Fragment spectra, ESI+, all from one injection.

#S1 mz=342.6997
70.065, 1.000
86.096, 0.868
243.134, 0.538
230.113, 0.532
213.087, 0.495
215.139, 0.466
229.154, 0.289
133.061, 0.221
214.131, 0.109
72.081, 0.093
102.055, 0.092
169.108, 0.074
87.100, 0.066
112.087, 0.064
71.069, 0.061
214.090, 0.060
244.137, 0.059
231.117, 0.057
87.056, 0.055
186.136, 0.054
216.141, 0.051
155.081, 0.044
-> Low-mass fragments fit 102.055 C4H8NO2+, 87.056 C3H7N2O+, 86.096 C5H12N+, 72.081 C4H10N+, 70.065 C4H8N+. No formula scored well. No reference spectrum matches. RT = 4.3 min

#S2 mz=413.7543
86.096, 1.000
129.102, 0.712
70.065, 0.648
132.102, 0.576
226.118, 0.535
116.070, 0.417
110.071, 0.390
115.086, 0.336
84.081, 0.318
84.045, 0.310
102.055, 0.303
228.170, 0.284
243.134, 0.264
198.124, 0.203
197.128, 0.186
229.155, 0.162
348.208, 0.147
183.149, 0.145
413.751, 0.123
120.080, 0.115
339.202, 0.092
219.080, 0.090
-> Low-mass fragments fit 116.070 C5H10NO2+, 115.086 C5H11N2O+, 110.071 C5H8N3+, 102.055 C4H8NO2+, 86.096 C5H12N+, 84.081 C5H10N+, 84.045 C4H6NO+, 70.065 C4H8N+. No formula scored well. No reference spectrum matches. RT = 4.3 min

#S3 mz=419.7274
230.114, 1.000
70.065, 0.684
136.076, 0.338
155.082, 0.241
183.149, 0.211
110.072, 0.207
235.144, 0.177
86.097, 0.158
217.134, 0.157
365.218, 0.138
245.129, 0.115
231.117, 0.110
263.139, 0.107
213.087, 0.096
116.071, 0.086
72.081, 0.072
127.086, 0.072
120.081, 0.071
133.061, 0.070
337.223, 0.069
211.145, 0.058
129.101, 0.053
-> Low-mass fragments fit 116.071 C5H10NO2+, 86.097 C5H12N+, 72.081 C4H10N+, 70.065 C4H8N+. No formula scored well. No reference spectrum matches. RT = 4.3 min

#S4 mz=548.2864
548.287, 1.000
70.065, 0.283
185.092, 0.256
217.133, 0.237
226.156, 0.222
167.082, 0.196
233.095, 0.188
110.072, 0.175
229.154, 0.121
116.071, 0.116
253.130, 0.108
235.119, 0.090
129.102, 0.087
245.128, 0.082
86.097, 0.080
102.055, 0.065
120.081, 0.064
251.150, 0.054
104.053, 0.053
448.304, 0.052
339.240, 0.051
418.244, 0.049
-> Low-mass fragments fit 116.071 C5H10NO2+, 102.055 C4H8NO2+, 86.097 C5H12N+, 70.065 C4H8N+. No formula scored well. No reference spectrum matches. RT = 4.3 min

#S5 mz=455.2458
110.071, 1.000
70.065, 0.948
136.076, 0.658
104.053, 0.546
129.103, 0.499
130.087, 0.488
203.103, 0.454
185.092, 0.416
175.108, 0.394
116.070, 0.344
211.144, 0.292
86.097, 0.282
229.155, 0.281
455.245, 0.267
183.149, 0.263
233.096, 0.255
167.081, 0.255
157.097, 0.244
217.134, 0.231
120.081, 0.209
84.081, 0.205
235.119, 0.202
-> Low-mass fragments fit 130.087 C6H12NO2+, 129.103 C6H13N2O+, 116.070 C5H10NO2+, 86.097 C5H12N+, 84.081 C5H10N+, 70.065 C4H8N+. No formula scored well. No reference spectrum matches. RT = 4.3 min

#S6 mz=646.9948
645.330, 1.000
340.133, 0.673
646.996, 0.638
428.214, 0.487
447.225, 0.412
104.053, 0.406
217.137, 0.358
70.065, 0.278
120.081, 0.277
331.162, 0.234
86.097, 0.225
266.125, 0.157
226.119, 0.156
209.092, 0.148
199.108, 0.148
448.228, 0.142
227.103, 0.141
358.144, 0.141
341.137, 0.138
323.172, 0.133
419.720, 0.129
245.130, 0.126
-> Low-mass fragments fit 86.097 C5H12N+, 70.065 C4H8N+. No formula scored well. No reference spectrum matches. RT = 4.4 min

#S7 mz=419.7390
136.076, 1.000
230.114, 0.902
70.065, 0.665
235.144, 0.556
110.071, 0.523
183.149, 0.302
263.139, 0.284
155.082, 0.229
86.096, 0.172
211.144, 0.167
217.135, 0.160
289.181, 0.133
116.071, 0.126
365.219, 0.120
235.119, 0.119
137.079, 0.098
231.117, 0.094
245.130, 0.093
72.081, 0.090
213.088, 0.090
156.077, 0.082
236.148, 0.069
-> Low-mass fragments fit 116.071 C5H10NO2+, 86.096 C5H12N+, 72.081 C4H10N+, 70.065 C4H8N+. No formula scored well. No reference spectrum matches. RT = 4.4 min

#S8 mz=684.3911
682.350, 1.000
682.852, 0.940
243.134, 0.926 = C11H19N2O4+
230.114, 0.888
684.392, 0.549 = precursor
70.065, 0.299 = C4H8N+
215.139, 0.266 = C10H19N2O3+
110.071, 0.265 = C5H8N3+
86.096, 0.237 = C5H12N+
455.287, 0.186
244.135, 0.161
235.119, 0.129
183.149, 0.111
207.125, 0.109 = C10H15N4O+
229.155, 0.109 = C11H21N2O3+
231.116, 0.106
266.126, 0.106 = C11H16N5O3+
155.084, 0.100
356.219, 0.099
101.071, 0.080 = C4H9N2O+
213.087, 0.075 = C9H13N2O4+
363.178, 0.071
-> C31H54N7O10+; most likely C31H53N7O10 as [M+H]+. No structure assigned. This scan alone may not settle the call. RT = 4.4 min

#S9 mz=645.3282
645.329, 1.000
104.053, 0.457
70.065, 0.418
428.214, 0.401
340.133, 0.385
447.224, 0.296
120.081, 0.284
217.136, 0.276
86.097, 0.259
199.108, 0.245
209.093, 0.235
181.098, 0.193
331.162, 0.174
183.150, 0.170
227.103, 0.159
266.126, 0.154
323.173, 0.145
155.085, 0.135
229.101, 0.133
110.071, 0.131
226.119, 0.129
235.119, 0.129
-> Low-mass fragments fit 155.085 C12H11+, 86.097 C5H12N+, 70.065 C4H8N+. No formula scored well. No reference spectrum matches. RT = 4.4 min

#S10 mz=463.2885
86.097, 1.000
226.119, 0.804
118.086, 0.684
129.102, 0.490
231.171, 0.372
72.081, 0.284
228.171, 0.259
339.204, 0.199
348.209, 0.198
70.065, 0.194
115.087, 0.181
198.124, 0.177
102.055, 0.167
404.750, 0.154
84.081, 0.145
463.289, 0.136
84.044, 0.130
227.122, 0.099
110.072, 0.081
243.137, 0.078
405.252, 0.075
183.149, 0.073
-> Low-mass fragments fit 118.086 C5H12NO2+, 115.087 C5H11N2O+, 102.055 C4H8NO2+, 86.097 C5H12N+, 84.081 C5H10N+, 84.044 C4H6NO+, 72.081 C4H10N+, 70.065 C4H8N+. No formula scored well. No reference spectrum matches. RT = 4.4 min

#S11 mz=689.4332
229.155, 1.000 = C11H21N2O3+
689.435, 0.830 = precursor
223.156, 0.581 = C11H19N4O+
251.151, 0.376
110.071, 0.333 = C5H8N3+
183.150, 0.157
211.144, 0.141 = C11H19N2O2+
230.158, 0.124
70.065, 0.120 = C4H8N+
178.134, 0.077 = C10H16N3+
224.159, 0.076
252.154, 0.054
138.066, 0.049 = C6H8N3O+
-> [M+H]+ of C34H56N8O7; a weak lead is CC(C)CC(NC(=O)C1CCCN1C(=O)C(CC(C)C)NC(=O)C1CCCN1C(=O)C(CC(C)C)NC(=O)C(N)Cc1cnc[nH]1)C(=O)O or something close to it. RT = 4.5 min.
Ranked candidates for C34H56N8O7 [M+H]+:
- CC(C)CC(NC(=O)C1CCCN1C(=O)C(CC(C)C)NC(=O)C1CCCN1C(=O)C(CC(C)C)NC(=O)C(N)Cc1cnc[nH]1)C(=O)O (0.31)
- CC(C)CC(N)C(=O)NC(Cc1cnc[nH]1)C(=O)NC(CC(C)C)C(=O)N1CCCC1C(=O)NC(CC(C)C)C(=O)N1CCCC1C(=O)O (0.04)
- not listed (0.65)

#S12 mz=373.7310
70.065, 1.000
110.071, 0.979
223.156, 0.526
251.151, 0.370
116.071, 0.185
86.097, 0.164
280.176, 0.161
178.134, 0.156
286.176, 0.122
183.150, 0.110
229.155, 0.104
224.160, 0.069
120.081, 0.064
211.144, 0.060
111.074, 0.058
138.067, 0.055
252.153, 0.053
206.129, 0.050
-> Low-mass fragments fit 116.071 C5H10NO2+, 86.097 C5H12N+, 70.065 C4H8N+. No formula scored well. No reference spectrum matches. RT = 4.5 min

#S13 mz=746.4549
746.456, 1.000 = precursor
286.176, 0.925
223.156, 0.626
251.151, 0.576
211.144, 0.463 = C11H19N2O2+
110.071, 0.433 = C5H8N3+
183.149, 0.363
287.180, 0.142
70.065, 0.132 = C4H8N+
178.134, 0.083 = C10H16N3+
224.158, 0.081
252.154, 0.079
189.123, 0.064 = C8H17N2O3+
138.066, 0.056 = C6H8N3O+
399.262, 0.050
308.196, 0.049
212.148, 0.048
496.313, 0.047
461.288, 0.043
308.173, 0.042
86.097, 0.038 = C5H12N+
184.153, 0.038
-> C36H60N9O8+; most likely C36H59N9O8 as [M+H]+. No structure assigned. RT = 4.5 min

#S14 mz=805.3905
805.392, 1.000 = precursor
527.283, 0.794
226.119, 0.299 = C10H16N3O3+
430.230, 0.283
528.287, 0.210
251.122, 0.205
323.172, 0.159
70.065, 0.133 = C4H8N+
229.155, 0.130 = C11H21N2O3+
279.117, 0.117
428.215, 0.111
315.167, 0.071
313.151, 0.070
410.203, 0.069
530.299, 0.066
195.113, 0.065
126.055, 0.060 = C6H8NO2+
431.233, 0.048
333.177, 0.047
101.071, 0.046 = C4H9N2O+
198.125, 0.043 = C9H16N3O2+
118.087, 0.042 = C5H12NO2+
-> C37H57N8O10S+; most likely C37H56N8O10S as [M+H]+. No structure assigned. RT = 4.5 min.
Ranked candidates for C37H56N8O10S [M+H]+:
- CSCCC(N)C(=O)NC(Cc1ccccc1)C(=O)N1CCCC1C(=O)N1CCCC1C(=O)NC(CCC(N)=O)C(=O)NC(CO)C(=O)NC(C(=O)O)C(C)C (in silico) (0.19)
- not listed (0.81)

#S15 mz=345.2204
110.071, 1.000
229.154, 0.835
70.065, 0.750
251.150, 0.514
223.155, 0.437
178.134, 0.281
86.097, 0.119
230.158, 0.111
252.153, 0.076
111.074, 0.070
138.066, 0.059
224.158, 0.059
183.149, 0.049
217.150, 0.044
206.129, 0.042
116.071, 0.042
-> Low-mass fragments fit 86.097 C5H12N+, 70.065 C4H8N+. No formula scored well. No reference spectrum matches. RT = 4.6 min

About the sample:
Mass spectrometer: impact
Preparation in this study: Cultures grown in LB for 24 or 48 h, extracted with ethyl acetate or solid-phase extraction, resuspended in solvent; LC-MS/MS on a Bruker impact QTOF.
This injection: run type: medium control; treatment: untreated control; medium: LB
Data set: Burkholderia trimethoprim LB
